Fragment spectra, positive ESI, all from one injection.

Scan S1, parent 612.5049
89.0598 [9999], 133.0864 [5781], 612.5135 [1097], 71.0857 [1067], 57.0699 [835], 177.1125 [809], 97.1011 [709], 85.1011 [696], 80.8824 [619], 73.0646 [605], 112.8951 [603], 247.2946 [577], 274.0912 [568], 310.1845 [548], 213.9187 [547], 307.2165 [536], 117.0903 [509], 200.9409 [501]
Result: [M+NH4]+ of C32H66O9; a weak lead is CCCCCCCCCCCCCCCCOCCOCCOCCOCCOCCOCCOCCOCCO or something close to it. Class: Organooxygen compounds. Retention time: 436 s.
Peak assignments: 57.0699 = C4H9+; 71.0857 = C5H11+; 73.0646 = C4H9O+; 85.1011 = C6H13+; 97.1011 = C7H13+; 117.0903 = C6H13O2+
Possible structures for C32H66O9 [M+NH4]+ (probability): CCCCCCCCCCCCCCCCOCCOCCOCCOCCOCCOCCOCCOCCO: 0.68; something else: 0.32

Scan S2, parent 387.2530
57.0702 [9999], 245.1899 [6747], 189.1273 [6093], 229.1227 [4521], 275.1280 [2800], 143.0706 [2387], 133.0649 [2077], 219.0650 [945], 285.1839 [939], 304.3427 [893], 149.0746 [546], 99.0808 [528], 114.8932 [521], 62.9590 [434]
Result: Tentative composition C24H35O4+. Retention time: 436 s.
Peak assignments: 57.0702 = C4H9+; 99.0808 = C6H11O+; 133.0649 = C9H9O+; 143.0706 = C7H11O3+; 189.1273 = C13H17O+; 219.0650 = C12H11O4+; 229.1227 = C15H17O2+; 245.1899 = C17H25O+; 275.1280 = C16H19O4+; 285.1839 = C19H25O2+

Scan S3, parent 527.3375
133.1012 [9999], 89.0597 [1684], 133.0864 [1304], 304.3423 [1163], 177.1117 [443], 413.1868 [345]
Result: Ion C32H47O6+, likely [M+H]+ of C32H46O6; structure open. Retention time: 436 s.
Peak assignments: 133.1012 = C10H13+

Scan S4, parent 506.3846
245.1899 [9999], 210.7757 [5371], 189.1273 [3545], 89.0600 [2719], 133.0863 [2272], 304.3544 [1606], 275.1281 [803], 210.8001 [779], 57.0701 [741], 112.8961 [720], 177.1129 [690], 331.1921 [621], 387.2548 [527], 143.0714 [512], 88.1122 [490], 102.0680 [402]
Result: Tentative composition C30H52NO5+. Retention time: 437 s.
Peak assignments: 57.0701 = C4H9+; 189.1273 = C13H17O+; 245.1899 = C17H25O+; 275.1281 = C16H19O4+

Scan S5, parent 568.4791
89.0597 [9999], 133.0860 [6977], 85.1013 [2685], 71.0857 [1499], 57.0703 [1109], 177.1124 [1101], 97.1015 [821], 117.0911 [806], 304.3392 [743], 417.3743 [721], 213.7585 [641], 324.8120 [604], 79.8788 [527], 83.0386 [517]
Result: [M+NH4]+ of C30H62O8; a weak lead is CCCCCCCCCCCCCCCCOCCOCCOCCOCCOCCOCCOCCO or something close to it. Retention time: 437 s.
Peak assignments: 57.0703 = C4H9+; 71.0857 = C5H11+; 85.1013 = C6H13+; 97.1015 = C7H13+; 117.0911 = C6H13O2+
Possible structures for C30H62O8 [M+NH4]+ (probability): CCCCCCCCCCCCCCCCOCCOCCOCCOCCOCCOCCOCCO: 0.64; something else: 0.36

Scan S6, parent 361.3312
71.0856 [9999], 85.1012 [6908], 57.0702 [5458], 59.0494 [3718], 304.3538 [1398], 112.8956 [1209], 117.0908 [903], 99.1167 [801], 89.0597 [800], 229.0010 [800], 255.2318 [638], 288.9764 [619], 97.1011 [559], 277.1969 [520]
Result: [M+H]+ of C21H44O4; a weak lead is 1-[1-(1-dodecoxypropan-2-yloxy)propan-2-yloxy]propan-2-ol, CCCCCCCCCCCCOCC(C)OCC(C)OCC(C)O or something close to it. Class: Organooxygen compounds. Retention time: 437 s.
Peak assignments: 57.0702 = C4H9+; 59.0494 = C3H7O+; 71.0856 = C5H11+; 85.1012 = C6H13+; 97.1011 = C7H13+; 99.1167 = C7H15+; 117.0908 = C6H13O2+
Possible structures for C21H44O4 [M+H]+ (probability): 1-[1-(1-dodecoxypropan-2-yloxy)propan-2-yloxy]propan-2-ol, CCCCCCCCCCCCOCC(C)OCC(C)OCC(C)O: 0.51; 2-[2-(2-dodecoxypropoxy)propoxy]propan-1-ol, CCCCCCCCCCCCOC(C)COC(C)COC(C)CO: 0.08; something else: 0.41

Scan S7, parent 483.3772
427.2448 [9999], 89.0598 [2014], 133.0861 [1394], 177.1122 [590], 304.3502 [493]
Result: Small ions: 133.0861 C6H13O3+, 89.0598 C4H9O2+. Commonly read as 89.0598 (polyethylene glycol unit), though other structures fit. Formula: undetermined. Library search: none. Retention time: 437 s.

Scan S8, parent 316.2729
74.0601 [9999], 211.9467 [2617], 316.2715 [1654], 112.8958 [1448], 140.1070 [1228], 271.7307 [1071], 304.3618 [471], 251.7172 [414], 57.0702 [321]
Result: Small ions: 74.0601 C3H8NO+. Formula: undetermined. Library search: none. Retention time: 437 s.

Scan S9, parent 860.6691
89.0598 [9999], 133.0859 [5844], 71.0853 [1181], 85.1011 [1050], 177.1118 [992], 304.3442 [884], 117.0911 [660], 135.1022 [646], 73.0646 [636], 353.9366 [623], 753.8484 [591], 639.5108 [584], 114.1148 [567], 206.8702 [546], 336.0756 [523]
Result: Ion C44H94NO14+, likely [M+NH4]+ of C44H90O14; structure open. Retention time: 438 s.
Peak assignments: 71.0853 = C5H11+; 73.0646 = C4H9O+; 85.1011 = C6H13+; 89.0598 = C4H9O2+; 117.0911 = C6H13O2+; 133.0859 = C6H13O3+; 135.1022 = C6H15O3+; 177.1118 = C8H17O4+
Possible structures for C44H90O14 [M+NH4]+ (probability): CCCCCCCCCCCCCCCCCCOCCOCCOCCOCCOCCOCCOCCOCCOCCOCCOCCOCCOCCO: 0.52; something else: 0.48

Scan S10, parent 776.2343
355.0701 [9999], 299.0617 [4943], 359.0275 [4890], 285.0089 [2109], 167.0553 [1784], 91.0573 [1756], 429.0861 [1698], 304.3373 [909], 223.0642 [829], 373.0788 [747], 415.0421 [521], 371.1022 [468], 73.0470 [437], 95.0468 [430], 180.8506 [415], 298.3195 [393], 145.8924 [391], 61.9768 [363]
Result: Likely siloxane background ion. Retention time: 439 s.

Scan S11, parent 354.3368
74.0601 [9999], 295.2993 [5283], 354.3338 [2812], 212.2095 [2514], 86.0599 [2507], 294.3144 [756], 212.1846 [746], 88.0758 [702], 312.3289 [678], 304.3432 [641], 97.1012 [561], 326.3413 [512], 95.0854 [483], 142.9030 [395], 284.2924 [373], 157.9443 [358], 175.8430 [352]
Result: Ion C22H44NO2+, likely [M+H]+ of C22H43NO2; structure open. Retention time: 440 s.
Peak assignments: 74.0601 = C3H8NO+; 86.0599 = C4H8NO+; 88.0758 = C4H10NO+; 95.0854 = C7H11+; 97.1012 = C7H13+; 294.3144 = C20H40N+; 295.2993 = C20H39O+; 326.3413 = C21H44NO+; 354.3338 = C22H44NO2+ (precursor)

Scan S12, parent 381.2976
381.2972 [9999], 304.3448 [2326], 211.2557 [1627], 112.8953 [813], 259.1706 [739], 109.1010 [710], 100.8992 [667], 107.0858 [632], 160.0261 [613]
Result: Ion formula C21H42NaO4+; adduct and structure open. Another ion of the same compound would help confirm this. Retention time: 440 s.

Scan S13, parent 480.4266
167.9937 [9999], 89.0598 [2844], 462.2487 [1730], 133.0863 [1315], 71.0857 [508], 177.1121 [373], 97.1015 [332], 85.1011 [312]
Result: Tentative composition C26H58NO6+. Retention time: 440 s.

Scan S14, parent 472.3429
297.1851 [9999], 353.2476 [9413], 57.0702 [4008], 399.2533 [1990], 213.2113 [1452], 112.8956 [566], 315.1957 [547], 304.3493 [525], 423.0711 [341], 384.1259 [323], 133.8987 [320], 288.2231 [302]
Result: Ion C29H46NO4+, likely [M+NH4]+ of C29H42O4; structure open. Retention time: 440 s.
Peak assignments: 57.0702 = C4H9+; 297.1851 = C20H25O2+; 315.1957 = C20H27O3+; 353.2476 = C24H33O2+; 399.2533 = C25H35O4+

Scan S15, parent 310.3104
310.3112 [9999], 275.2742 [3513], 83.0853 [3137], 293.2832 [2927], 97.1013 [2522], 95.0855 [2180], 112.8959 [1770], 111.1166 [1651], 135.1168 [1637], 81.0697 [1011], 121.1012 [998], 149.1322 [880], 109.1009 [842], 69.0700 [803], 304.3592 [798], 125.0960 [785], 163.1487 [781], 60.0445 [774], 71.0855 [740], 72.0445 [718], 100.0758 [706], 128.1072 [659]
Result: Ion C20H40NO+, likely [M+H]+ of C20H39NO; structure open. Retention time: 440 s.
Peak assignments: 60.0445 = C2H6NO+; 69.0700 = C5H9+; 71.0855 = C5H11+; 72.0445 = C3H6NO+; 81.0697 = C6H9+; 83.0853 = C6H11+; 95.0855 = C7H11+; 97.1013 = C7H13+; 100.0758 = C5H10NO+; 109.1009 = C8H13+; 111.1166 = C8H15+; 121.1012 = C9H13+; 125.0960 = C8H13O+; 128.1072 = C7H14NO+; 135.1168 = C10H15+; 149.1322 = C11H17+; 163.1487 = C12H19+; 275.2742 = C20H35+; 293.2832 = C20H37O+; 310.3112 = C20H40NO+ (precursor)

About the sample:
Organism or sample type: Komagataella phaffii
MS platform: Q Exactive HF
Preparation in this study: Yeast lipid extract; 2D LC with HILIC (BEH Amide) void volume passed to RP (HSS T3) column; Q Exactive HF, data-dependent MS/MS, positive mode.
Material: yeast cells lipid extract
Method: 2D HILIC-RP LC-MS/MS, positive mode, Q Exactive HF, data-dependent
Dataset: Komagataella phaffii lipids 2D RP HILIC
Keywords: yeast, RP, HILIC, lipids
